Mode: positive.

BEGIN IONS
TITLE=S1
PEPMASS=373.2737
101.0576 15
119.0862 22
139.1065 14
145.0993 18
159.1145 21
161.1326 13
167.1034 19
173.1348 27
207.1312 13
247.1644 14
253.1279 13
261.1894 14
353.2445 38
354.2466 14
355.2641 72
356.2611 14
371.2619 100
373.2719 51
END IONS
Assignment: Composition C24H37O3+; not identified further. Much of the strong signal is not assigned to this ion. Observed at 4.5 min.

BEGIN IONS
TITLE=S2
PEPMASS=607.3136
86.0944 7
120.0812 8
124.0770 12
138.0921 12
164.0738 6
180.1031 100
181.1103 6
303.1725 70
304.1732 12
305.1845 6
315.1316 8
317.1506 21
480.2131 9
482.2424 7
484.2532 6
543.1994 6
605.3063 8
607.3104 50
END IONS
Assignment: Ion C33H43N4O7+, likely [M+H]+ of C33H42N4O7; structure open. Class: Tetrapyrroles and derivatives. Observed at 4.5 min.
Assigned peaks: m/z 120.0812 C8H10N+; m/z 138.0921 C8H12NO+; m/z 180.1031 C10H14NO2+; m/z 305.1845 C17H25N2O3+; m/z 317.1506 C17H21N2O4+; m/z 480.2131 C26H30N3O6+ (C7H13NO lost); m/z 482.2424 C30H32N3O3+ (C3H11NO4 lost)

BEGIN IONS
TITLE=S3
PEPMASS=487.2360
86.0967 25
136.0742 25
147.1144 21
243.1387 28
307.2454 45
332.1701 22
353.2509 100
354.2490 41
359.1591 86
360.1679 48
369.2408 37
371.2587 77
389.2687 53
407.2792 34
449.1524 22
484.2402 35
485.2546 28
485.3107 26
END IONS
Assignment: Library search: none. Formula: undetermined. Neutral losses: SO3 to 407.2792. Low-mass fragments fit 86.0967 C5H12N+. Possible markers: 86.0967 (leucine or isoleucine immonium). Observed at 4.5 min.

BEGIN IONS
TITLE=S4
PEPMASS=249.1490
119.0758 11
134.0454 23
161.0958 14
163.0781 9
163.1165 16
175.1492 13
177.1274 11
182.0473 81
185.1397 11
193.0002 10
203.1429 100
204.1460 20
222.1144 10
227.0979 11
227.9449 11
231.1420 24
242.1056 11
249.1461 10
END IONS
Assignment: Ion C15H21O3+, likely [M+H]+ of C15H20O3; structure open. Much of the strong signal is not assigned to this ion. Observed at 4.5 min.

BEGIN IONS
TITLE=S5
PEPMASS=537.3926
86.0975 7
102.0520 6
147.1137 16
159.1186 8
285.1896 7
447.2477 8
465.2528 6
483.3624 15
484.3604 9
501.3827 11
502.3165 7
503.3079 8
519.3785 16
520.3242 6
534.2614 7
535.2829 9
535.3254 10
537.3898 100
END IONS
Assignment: Composition C30H53N2O6+; not identified further. This scan alone may not settle the call. Observed at 4.5 min.

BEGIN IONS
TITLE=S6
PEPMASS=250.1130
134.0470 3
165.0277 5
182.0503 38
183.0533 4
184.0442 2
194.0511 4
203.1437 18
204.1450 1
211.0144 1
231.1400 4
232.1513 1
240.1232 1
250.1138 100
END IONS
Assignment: [M+H]+ of C11H15N5S; best candidate, uncertain: N-(3-methylbut-2-enyl)-2-methylsulfanyl-7H-purin-6-amine, CSc1nc(NCC=C(C)C)c2[nH]cnc2n1. Observed at 4.6 min.
Assigned peaks: m/z 134.0470 C5H4N5+ (C6H12S lost); m/z 182.0503 C6H8N5S+ (C5H8 lost); m/z 250.1138 C11H16N5S+ (precursor)
Structure candidates for C11H15N5S [M+H]+, most likely first: 58% N-(3-methylbut-2-enyl)-2-methylsulfanyl-7H-purin-6-amine, CSc1nc(NCC=C(C)C)c2[nH]cnc2n1; 42% something else

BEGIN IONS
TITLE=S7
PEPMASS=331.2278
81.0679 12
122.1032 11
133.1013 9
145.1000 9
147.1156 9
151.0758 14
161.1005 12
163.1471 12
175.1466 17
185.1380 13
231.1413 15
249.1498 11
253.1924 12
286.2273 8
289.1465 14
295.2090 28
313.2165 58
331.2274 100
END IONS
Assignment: Composition C21H31O3+; not identified further. Observed at 4.6 min.

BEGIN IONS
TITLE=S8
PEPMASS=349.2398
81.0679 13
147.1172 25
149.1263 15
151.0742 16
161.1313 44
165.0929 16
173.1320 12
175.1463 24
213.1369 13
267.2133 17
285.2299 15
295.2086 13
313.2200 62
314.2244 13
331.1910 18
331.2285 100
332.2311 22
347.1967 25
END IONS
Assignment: Composition C21H33O4+; not identified further. This scan alone may not settle the call. Observed at 4.6 min.

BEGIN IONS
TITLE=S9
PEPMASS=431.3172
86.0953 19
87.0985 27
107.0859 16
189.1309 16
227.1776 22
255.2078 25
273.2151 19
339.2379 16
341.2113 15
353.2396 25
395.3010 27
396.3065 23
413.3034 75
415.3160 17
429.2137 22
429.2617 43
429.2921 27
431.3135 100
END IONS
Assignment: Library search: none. Formula: undetermined. Low-mass fragments fit 107.0859 C8H11+. Observed at 4.6 min.

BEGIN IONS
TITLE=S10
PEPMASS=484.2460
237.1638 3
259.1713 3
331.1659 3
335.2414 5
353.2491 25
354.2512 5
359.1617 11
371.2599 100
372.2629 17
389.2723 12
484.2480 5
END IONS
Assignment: Best ion formula, uncertain: C26H34N3O6+. This scan alone may not settle the call. Observed at 4.6 min.

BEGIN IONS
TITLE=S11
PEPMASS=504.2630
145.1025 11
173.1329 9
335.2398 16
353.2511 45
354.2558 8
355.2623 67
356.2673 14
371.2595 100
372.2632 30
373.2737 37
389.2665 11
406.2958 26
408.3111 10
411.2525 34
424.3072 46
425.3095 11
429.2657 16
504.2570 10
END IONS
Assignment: Best ion formula, uncertain: C24H42NO8S+. This scan alone may not settle the call. Observed at 4.6 min.
Assigned peaks: m/z 173.1329 C13H17+; m/z 335.2398 C21H35OS+ (C3H7NO7 lost); m/z 371.2595 C21H39O3S+ (C3H3NO5 lost); m/z 406.2958 C24H40NO4+ (H2O4S lost); m/z 408.3111 C24H42NO4+ (O4S lost); m/z 424.3072 C24H42NO5+ (SO3 lost); m/z 429.2657 C23H41O5S+ (CHNO3 lost); m/z 504.2570 C24H42NO8S+ (precursor)

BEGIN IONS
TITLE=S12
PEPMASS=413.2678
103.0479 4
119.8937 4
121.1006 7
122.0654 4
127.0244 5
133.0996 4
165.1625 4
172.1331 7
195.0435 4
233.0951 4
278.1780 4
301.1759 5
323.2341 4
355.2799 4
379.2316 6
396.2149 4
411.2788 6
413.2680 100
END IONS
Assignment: Best ion formula, uncertain: C24H38NaO4+. Observed at 4.7 min.

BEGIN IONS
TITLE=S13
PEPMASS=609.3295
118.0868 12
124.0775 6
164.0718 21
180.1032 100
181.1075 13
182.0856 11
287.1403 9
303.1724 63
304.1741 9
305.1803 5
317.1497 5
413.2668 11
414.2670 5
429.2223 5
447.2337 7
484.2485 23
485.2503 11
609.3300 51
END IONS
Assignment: Best ion formula, uncertain: C33H45N4O7+. This scan alone may not settle the call. Observed at 4.8 min.

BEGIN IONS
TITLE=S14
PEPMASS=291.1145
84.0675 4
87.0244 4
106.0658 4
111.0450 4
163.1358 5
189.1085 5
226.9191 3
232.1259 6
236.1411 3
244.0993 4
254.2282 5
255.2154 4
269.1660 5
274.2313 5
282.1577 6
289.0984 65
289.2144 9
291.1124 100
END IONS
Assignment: Best ion formula, uncertain: C18H15N2O2+. This scan alone may not settle the call. Observed at 4.8 min.

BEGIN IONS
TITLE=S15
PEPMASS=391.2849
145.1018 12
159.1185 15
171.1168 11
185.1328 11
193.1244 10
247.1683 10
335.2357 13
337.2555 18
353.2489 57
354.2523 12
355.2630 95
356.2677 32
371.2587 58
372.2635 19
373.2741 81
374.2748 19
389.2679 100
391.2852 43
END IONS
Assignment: Composition C24H39O4+; not identified further. Observed at 4.8 min.

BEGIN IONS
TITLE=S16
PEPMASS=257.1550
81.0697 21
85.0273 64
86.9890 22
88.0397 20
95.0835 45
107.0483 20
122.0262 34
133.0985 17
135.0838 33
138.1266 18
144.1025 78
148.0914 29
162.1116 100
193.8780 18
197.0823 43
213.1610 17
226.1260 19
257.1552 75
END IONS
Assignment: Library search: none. Formula: undetermined. Low-mass fragments fit 81.0697 C6H9+. Observed at 4.9 min.

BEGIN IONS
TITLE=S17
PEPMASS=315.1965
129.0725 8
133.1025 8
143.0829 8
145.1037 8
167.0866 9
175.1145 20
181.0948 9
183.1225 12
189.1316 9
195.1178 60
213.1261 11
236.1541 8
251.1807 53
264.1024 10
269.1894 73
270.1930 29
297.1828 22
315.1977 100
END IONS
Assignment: Composition C20H27O3+; not identified further. This scan alone may not settle the call. Observed at 4.9 min.
Assigned peaks: m/z 167.0866 C13H11+ (C7H16O3 lost); m/z 195.1178 C15H15+ (C5H12O3 lost); m/z 213.1261 C15H17O+ (C5H10O2 lost); m/z 251.1807 C19H23+ (CH2O2 + H2O lost); m/z 269.1894 C19H25O+ (CH2O2 lost); m/z 315.1977 C20H27O3+ (precursor)

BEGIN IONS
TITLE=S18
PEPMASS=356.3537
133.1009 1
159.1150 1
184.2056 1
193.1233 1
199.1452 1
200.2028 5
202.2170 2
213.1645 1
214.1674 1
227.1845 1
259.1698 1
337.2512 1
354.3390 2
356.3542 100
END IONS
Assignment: Composition C22H46NO2+; not identified further. Observed at 4.9 min.

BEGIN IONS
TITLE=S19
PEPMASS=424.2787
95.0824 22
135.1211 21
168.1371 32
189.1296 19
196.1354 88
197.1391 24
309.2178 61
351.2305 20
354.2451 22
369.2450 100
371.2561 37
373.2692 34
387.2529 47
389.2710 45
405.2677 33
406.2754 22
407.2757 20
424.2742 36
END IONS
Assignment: Best ion formula, uncertain: C22H38N3O5+. This scan alone may not settle the call. Observed at 4.9 min.

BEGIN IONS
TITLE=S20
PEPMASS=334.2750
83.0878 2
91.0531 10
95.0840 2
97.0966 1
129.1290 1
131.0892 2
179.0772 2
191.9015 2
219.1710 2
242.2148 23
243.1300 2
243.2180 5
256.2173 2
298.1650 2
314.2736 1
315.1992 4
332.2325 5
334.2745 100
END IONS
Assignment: Best ion formula, uncertain: C21H36NO2+. Observed at 4.9 min.

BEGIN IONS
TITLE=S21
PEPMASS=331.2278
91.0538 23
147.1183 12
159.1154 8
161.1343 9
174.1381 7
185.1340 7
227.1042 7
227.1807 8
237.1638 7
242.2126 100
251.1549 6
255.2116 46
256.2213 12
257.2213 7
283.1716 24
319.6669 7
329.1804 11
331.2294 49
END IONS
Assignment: Ion C21H31O3+, likely [M+H]+ of C21H30O3; structure open. Observed at 4.9 min.

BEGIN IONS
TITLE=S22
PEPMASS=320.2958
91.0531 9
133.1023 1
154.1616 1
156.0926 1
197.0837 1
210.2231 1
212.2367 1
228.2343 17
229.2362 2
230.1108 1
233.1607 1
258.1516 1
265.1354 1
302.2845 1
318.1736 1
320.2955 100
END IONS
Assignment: Best ion formula, uncertain: C21H38NO+. This scan alone may not settle the call. Observed at 4.9 min.

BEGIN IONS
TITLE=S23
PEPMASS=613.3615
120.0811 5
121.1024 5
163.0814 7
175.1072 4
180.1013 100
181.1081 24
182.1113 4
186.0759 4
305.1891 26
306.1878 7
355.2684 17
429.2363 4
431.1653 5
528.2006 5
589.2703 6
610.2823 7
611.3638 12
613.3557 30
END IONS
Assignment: Best ion formula, uncertain: C33H49N4O7+. Observed at 5.0 min.
Assigned peaks: m/z 120.0811 C8H10N+; m/z 175.1072 C7H15N2O3+; m/z 180.1013 C10H14NO2+; m/z 186.0759 C8H12NO4+; m/z 305.1891 C22H25O+; m/z 355.2684 C18H35N4O3+; m/z 613.3557 C33H49N4O7+ (precursor)

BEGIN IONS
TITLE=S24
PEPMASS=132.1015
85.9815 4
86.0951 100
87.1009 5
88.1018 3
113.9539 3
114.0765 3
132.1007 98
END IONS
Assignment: Best ion formula, uncertain: C6H14NO2+. This scan alone may not settle the call. Observed at 5.0 min.

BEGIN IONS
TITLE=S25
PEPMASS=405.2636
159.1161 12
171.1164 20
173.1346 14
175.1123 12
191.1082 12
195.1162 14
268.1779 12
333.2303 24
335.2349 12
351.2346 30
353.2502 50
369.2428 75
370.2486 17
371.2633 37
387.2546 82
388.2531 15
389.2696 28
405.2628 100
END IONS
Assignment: Ion C24H37O5+, likely [M+H]+ of C24H36O5; structure open. Observed at 5.0 min.

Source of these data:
Organism: Mus musculus
MS platform: maXis
Study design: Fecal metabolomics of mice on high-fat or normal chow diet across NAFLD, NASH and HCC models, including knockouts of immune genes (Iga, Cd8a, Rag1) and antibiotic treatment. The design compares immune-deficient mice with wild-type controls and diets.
Extract: ethanol-water (9:1)
Strain: C57Bl/6
Genotype: Iga knockout
Antibiotics: none
Time: 6 months
Treatment: high-fat diet
Method: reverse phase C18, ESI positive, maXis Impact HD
Health: obese no IgA
Material: feces
Dataset: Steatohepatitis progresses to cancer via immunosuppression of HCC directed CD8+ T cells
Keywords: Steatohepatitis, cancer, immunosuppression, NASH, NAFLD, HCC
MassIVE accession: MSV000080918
